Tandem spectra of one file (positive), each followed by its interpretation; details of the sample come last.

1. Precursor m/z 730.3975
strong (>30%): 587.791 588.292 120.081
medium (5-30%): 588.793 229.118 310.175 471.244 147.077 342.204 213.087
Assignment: By mass alone: 120.081 C8H10N+. Observed at 4.0 min.

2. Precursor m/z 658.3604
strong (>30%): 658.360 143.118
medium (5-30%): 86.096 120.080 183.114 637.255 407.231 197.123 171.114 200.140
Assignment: By mass alone: 143.118 C7H15N2O+, 86.096 C5H12N+. Observed at 4.0 min.

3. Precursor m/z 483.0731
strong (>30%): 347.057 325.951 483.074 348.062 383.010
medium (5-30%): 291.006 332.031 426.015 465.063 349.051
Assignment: Losses from the precursor: H2O to 465.063. Observed at 4.0 min.

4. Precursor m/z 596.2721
strong (>30%): 274.119 [C14H16N3O3+] 302.113 [C15H16N3O4+]
medium (5-30%): 143.045 [C5H7N2O3+] 187.088 132.081 [C9H10N+] 275.121 284.106 295.167 [C18H21N3O+•] 86.097 [C5H12N+] 159.091 [C10H11N2+]
Assignment: Tentative composition C30H38N5O8+. Likely class: Polypeptides. Estimated probability 0.87. Observed at 4.1 min.

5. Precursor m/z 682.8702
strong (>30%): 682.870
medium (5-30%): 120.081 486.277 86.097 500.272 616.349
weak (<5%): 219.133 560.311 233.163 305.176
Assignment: By mass alone: 120.081 C8H10N+, 86.097 C5H12N+. Observed at 4.4 min.

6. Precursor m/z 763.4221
strong (>30%): 261.159 [C15H21N2O2+] 233.164 [C14H21N2O+] 519.244 [C25H35N4O8+] 372.177 [C16H26N3O7+] 390.202 [C20H28N3O5+] 259.092 [C10H15N2O6+] 632.328 [C31H46N5O9+]
medium (5-30%): 120.080 [C8H10N+] 243.134 [C11H19N2O4+] 763.425 [C37H59N6O11+ precursor]
Assignment: C37H59N6O11+; most likely C37H58N6O11 as [M+H]+. No structure assigned. Likely class: Carboxylic acids and derivatives. Estimated probability 0.85. Observed at 4.5 min.

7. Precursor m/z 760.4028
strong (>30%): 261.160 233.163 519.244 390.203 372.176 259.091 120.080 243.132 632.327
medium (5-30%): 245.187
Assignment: By mass alone: 120.080 C8H10N+. Observed at 4.5 min.

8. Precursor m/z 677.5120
strong (>30%): 677.510 [C37H70N2NaO7+ precursor]
medium (5-30%): 609.455 435.285 200.951 590.478 675.521
weak (<5%): 659.496 [C37H68N2NaO6+ loss of H2O] 610.450
Assignment: C37H70N2NaO7+; most likely C37H70N2O7 as [M+Na]+. No structure assigned. A better scan would help confirm this. Estimated probability 0.77. Observed at 10.8 min.
Chance of each structure for C37H70N2O7 [M+Na]+: CC(C)CCCCCCCCCCCC(=O)OC(CCCCCCCCCCCC(C)C)CC(=O)NCC(=O)NC(CO)C(=O)O 0.35 | NAGlySer 15:0/17:0, CCCCCCCCCCCCCCC(=O)OC(CCCCCCCC)CCCCCCCC(=O)NCC(=O)NC(CO)C(=O)O 0.05 | CCCC(C)CCCCCCCCCC(CC(=O)NCC(=O)NC(CO)C(=O)O)OC(=O)CCCCCCCCCCCC(C)C 0.03 | none of these 0.57

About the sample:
Source given for the study: food metagenome
MS platform: maXis
Method: C18 RP-UHPLC, Bruker maXis Impact Q-TOF, positive mode LC-MS/MS
Extract: ethanol
Material: food and beverage
Study: Global Foodomics dataset 3500
